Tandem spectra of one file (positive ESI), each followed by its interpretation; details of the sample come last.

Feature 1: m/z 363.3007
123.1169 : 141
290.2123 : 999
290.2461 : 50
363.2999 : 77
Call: Ion formula C22H39N2O2+; adduct and structure open. A better scan would help confirm this. Elutes at 13.1 min.

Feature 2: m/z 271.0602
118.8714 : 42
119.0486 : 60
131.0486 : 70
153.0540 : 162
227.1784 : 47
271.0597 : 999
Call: Ion formula C15H11O5+; adduct and structure open. Elutes at 13.1 min.

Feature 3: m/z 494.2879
98.9839 : 52 [H4O4P+]
135.9072 : 54
179.9815 : 46
250.1775 : 84
251.1798 : 58
293.6879 : 53
304.2626 : 278 [C20H34NO+]
322.2736 : 999 [C20H36NO2+]
396.7492 : 45
Call: Best ion formula, uncertain: C23H45NO8P+. (p = 0.64). Elutes at 13.5 min.

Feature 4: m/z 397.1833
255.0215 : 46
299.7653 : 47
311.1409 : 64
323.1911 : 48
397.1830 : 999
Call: Best ion formula, uncertain: C18H30NaO8+. A better scan would help confirm this. Elutes at 13.6 min.

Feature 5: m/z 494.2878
196.1323 : 62 [C11H18NO2+]
304.2633 : 172
322.2735 : 999 [C20H36NO2+]
322.3165 : 44
Call: Best ion formula, uncertain: C23H45NO8P+. (p = 0.64). Elutes at 13.8 min.

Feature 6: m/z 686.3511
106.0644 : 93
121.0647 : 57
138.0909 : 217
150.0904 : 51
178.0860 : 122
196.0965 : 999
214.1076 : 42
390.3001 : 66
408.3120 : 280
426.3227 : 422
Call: Small ions: 150.0904 C9H12NO+, 138.0909 C8H12NO+, 121.0647 C8H9O+, 106.0644 C7H8N+. Elutes at 14.0 min.

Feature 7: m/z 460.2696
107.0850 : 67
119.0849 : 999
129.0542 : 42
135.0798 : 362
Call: Tentative formulas, best first: C26H38NO6+ (score 0.87, explains 86%). Assuming C26H38NO6+: assigned ions: 135.0798 C9H11O+, 129.0542 C6H9O3+, 119.0849 C9H11+, 107.0850 C8H11+. Elutes at 14.4 min.

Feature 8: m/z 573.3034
98.9835 : 43 [H4O4P+]
155.0097 : 211 [C3H8O5P+]
313.2732 : 999 [C19H37O3+]
Call: Likely the lipid LPI 16:0 (C25H49O12P, [M+H]+). (p = 0.87). Elutes at 14.5 min.

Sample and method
Source: Sorghum bicolor
MS platform: Orbitrap Fusion
Study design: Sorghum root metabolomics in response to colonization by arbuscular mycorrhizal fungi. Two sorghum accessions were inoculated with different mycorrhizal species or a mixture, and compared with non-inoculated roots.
This injection: material: root; method: HSS T3 reversed-phase LC, positive ESI, Orbitrap Fusion; strain: accession PI29
Project: Sorghum Root Metabolomics
